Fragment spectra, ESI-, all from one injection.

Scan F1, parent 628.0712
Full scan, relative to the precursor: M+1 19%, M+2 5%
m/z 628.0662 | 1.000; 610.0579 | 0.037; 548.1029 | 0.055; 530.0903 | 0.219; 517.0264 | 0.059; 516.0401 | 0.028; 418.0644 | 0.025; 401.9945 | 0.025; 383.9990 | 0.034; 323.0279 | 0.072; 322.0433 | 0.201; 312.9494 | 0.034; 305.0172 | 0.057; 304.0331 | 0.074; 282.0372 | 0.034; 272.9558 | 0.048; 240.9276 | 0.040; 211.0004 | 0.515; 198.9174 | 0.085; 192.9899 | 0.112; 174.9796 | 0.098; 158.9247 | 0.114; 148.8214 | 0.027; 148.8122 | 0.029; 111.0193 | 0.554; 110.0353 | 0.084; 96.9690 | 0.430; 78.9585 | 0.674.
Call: Ion C18H24N5O16P2-, likely [M-H]- of C18H25N5O16P2; structure open. Likely class: Pyrimidine nucleotides. (p = 0.98). RT = 6.3 min CE 35.
Structure candidates for C18H25N5O16P2 [M-H]-, most likely first: Nc1ccn(C2OC(COP(=O)(O)O)C(OP(=O)(O)OCC3OC(n4ccc(=O)[nH]c4=O)C(O)C3O)C2O)c(=O)n1 0.27 | Nc1ccn(C2OC(COP(=O)(O)OC3C(COP(=O)(O)O)OC(n4ccc(=O)[nH]c4=O)C3O)C(O)C2O)c(=O)n1 0.19 | none of these 0.54
Fragment ions: m/z 78.9585 O3P- | m/z 96.9690 H2O4P- | m/z 110.0353 C4H4N3O- | m/z 111.0193 C4H3N2O2- | m/z 192.9899 C5H6O6P- | m/z 211.0004 C5H8O7P- | m/z 530.0903 C18H21N5O12P- | m/z 548.1029 C18H23N5O13P- | m/z 610.0579 C18H22N5O15P2- | m/z 628.0662 C18H24N5O16P2- (precursor)

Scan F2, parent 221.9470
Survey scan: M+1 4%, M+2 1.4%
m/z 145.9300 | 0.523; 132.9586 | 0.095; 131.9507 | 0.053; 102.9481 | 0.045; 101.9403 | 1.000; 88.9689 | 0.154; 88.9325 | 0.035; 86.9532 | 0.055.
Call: Likely inorganic or metal-containing ion. (p = 0.80). RT = 6.3 min CE 35.

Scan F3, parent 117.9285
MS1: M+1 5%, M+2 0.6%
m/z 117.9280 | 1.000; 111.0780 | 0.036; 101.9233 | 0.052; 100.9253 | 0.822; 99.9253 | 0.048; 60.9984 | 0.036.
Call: Likely inorganic or metal-containing ion. A better scan would help confirm this. (p = 0.78). RT = 6.3 min CE 35.

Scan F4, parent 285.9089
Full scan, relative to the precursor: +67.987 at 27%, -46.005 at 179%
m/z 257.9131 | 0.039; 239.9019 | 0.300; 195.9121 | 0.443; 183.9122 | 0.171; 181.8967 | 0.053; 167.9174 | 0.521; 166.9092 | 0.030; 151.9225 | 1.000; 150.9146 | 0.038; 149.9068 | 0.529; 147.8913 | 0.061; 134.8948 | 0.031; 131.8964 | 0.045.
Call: Likely inorganic or metal-containing ion. (p = 0.80). RT = 6.3 min CE 35.

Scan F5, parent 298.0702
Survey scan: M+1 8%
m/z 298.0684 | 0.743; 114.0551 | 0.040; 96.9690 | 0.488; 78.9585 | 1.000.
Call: Tentatively O=C(O)C1CCCN1CC(O)C(O)COP(=O)(O)O (C9H18NO8P, [M-H]-). Likely class: Carboxylic acids and derivatives. (p = 0.60). RT = 6.3 min CE 35.
Structure candidates for C9H18NO8P [M-H]-, most likely first: O=C(O)C1CCCN1CC(O)C(O)COP(=O)(O)O 0.60 | Phosphopantothenic acid, CC(C)(COP(=O)(O)O)C(O)C(=O)NCCC(=O)O 0.03 | none of these 0.37
Fragment ions: m/z 78.9585 O3P- | m/z 96.9690 H2O4P- | m/z 298.0684 C9H17NO8P- (precursor)

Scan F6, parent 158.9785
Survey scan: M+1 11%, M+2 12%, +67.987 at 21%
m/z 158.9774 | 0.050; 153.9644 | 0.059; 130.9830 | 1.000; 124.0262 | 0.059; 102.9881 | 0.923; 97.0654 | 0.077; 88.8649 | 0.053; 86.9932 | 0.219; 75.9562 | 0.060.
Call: Likely magnesium adduct ion: MgC3H3O6-. (p = 0.86). RT = 6.3 min CE 35.

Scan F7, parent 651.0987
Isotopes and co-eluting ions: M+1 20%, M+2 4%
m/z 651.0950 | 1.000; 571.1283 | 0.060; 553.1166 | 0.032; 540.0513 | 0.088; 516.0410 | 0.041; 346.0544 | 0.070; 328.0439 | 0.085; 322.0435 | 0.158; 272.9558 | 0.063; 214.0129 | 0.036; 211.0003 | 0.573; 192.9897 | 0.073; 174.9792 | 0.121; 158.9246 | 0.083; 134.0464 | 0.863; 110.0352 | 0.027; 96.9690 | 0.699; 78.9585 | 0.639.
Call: Ion C19H25N8O14P2-, likely [M-H]- of C19H26N8O14P2; structure open. Likely class: Pyrimidine nucleotides. (p = 0.99). RT = 6.3 min CE 35.
Structure candidates for C19H26N8O14P2 [M-H]-, most likely first: Nc1ccn(C2OC(COP(=O)(O)OC3C(CO)OC(n4cnc5c(N)ncnc54)C3O)C(OP(=O)(O)O)C2O)c(=O)n1 0.17 | Nc1ccn(C2OC(COP(=O)(O)OC3C(COP(=O)(O)O)OC(n4cnc5c(N)ncnc54)C3O)C(O)C2O)c(=O)n1 0.06 | Nc1ccn(C2OC(CO)C(OP(=O)(O)OCC3OC(n4cnc5c(N)ncnc54)C(O)C3OP(=O)(O)O)C2O)c(=O)n1 (in silico) 0.05 | Nc1ccn(C2OC(COP(=O)(O)OC3C(CO)OC(n4cnc5c(N)ncnc54)C3OP(=O)(O)O)C(O)C2O)c(=O)n1 0.04 | none of these 0.68
Fragment ions: m/z 78.9585 O3P- | m/z 96.9690 H2O4P- | m/z 134.0464 C5H4N5- | m/z 174.9792 C5H4O5P- | m/z 192.9897 C5H6O6P- | m/z 211.0003 C5H8O7P- | m/z 571.1283 C19H24N8O11P- | m/z 651.0950 C19H25N8O14P2- (precursor)

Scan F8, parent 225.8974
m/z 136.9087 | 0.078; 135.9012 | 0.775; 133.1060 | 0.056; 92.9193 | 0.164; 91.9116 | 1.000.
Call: Likely inorganic or metal-containing ion. (p = 0.80). RT = 6.3 min CE 35.

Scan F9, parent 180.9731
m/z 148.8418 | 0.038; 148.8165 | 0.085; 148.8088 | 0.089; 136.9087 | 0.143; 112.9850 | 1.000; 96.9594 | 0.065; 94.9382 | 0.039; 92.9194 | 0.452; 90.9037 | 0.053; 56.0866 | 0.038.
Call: Ion C3HF3NaO4-, likely [M-H+HCOONa]- of C2HF3O2; structure open. Another ion of the same compound would help confirm this. (p = 0.86) The spectrum may be mixed. RT = 6.3 min CE 35.
Fragment ions: m/z 112.9850 C2F3O2-

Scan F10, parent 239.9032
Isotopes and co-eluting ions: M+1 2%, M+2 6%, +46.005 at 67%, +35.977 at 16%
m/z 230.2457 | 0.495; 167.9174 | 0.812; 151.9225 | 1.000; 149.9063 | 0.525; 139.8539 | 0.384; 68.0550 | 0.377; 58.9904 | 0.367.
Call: Likely iron adduct ion: FeC3H4O7S-. (p = 0.71). RT = 6.3 min CE 35.

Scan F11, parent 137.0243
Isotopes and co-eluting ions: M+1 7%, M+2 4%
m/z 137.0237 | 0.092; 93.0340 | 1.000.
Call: Ion C7H5O3-, likely [M-H]- of C7H6O3; structure open. Likely class: Benzene and substituted derivatives. (p = 0.95). RT = 6.3 min CE 35.
Structure candidates for C7H6O3 [M-H]-, most likely first: Salicylic acid, O=C(O)c1ccccc1O 0.30 | 4-Hydroxybenzoic acid, O=C(O)c1ccc(O)cc1 0.07 | 3,4-Dihydroxybenzaldehyde, O=Cc1ccc(O)c(O)c1 0.04 | none of these 0.59
Fragment ions: m/z 93.0340 C6H5O- | m/z 137.0237 C7H5O3- (precursor)

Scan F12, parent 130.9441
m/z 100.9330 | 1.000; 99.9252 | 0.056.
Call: Likely inorganic or metal-containing ion. (p = 0.80). RT = 6.3 min CE 35.

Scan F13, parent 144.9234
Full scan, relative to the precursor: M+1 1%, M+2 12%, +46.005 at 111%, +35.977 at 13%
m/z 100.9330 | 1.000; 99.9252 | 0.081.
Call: Likely inorganic or metal-containing ion. (p = 0.80). RT = 6.3 min CE 35.

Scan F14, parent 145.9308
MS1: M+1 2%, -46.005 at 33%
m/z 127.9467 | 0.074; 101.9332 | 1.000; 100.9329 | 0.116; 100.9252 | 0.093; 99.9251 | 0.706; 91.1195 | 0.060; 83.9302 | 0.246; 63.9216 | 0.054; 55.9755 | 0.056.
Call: Likely inorganic or metal-containing ion. (p = 0.80). RT = 6.3 min CE 35.

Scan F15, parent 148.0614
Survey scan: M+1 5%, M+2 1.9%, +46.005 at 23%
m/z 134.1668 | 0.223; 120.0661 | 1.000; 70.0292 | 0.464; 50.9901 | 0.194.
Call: Tentative composition C5H10NO4-. (p = 0.88). RT = 6.3 min CE 35.
Fragment ions: m/z 70.0292 C3H4NO- | m/z 120.0661 C4H10NO3-

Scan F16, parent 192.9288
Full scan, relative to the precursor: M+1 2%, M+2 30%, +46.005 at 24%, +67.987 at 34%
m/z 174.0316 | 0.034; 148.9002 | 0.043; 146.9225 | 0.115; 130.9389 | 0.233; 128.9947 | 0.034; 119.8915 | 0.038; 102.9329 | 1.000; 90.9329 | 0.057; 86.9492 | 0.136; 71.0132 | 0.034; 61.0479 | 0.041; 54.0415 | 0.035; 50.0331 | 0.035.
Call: Likely inorganic or metal-containing ion. (p = 0.80). RT = 6.3 min CE 35.

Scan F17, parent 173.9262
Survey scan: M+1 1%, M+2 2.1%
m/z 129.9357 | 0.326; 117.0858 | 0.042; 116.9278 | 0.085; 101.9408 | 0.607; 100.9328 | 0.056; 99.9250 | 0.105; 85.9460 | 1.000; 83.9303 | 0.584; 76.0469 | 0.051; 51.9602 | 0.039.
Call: Likely inorganic or metal-containing ion. (p = 0.80). RT = 6.3 min CE 35.

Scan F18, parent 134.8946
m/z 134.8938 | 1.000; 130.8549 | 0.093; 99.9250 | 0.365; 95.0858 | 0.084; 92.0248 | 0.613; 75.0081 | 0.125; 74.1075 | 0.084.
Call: Likely inorganic or metal-containing ion. A better scan would help confirm this. (p = 0.78) The spectrum may be mixed. RT = 6.3 min CE 35.

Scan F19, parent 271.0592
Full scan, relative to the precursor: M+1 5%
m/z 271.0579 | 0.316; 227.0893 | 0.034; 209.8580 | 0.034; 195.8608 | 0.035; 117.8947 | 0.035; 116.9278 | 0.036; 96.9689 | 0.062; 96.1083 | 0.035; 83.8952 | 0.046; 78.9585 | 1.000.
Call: Tentative composition C8H16O8P-. (p = 0.71). RT = 6.3 min CE 35.
Structure candidates for C8H17O8P [M-H]-, most likely first: CCCOC1OC(COP(=O)(O)O)C(O)C1O 0.22 | CC1OC(CCOP(=O)(O)O)C(O)C(O)C1O 0.16 | COC1OC(COP(=O)(O)O)C(C)C(O)C1O 0.11 | COC1C(COP(=O)(O)O)OC(C)C(O)C1O 0.10 | none of these 0.41
Fragment ions: m/z 78.9585 O3P- | m/z 96.9689 H2O4P- | m/z 271.0579 C8H16O8P- (precursor)

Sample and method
Organism or sample type: Homo sapiens
MS platform: Thermo Fusion Tribrid Orbitrap
Study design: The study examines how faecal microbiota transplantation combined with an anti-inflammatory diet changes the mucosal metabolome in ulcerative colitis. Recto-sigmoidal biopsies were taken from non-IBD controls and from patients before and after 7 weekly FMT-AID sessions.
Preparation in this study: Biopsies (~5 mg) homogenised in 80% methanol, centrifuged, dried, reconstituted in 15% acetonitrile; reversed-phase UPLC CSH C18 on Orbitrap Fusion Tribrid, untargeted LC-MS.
Material: colon biopsy
Clinical group: ulcerative colitis
Treatment: before FMT-AID
Run details: factor: Pre-FMT
Study: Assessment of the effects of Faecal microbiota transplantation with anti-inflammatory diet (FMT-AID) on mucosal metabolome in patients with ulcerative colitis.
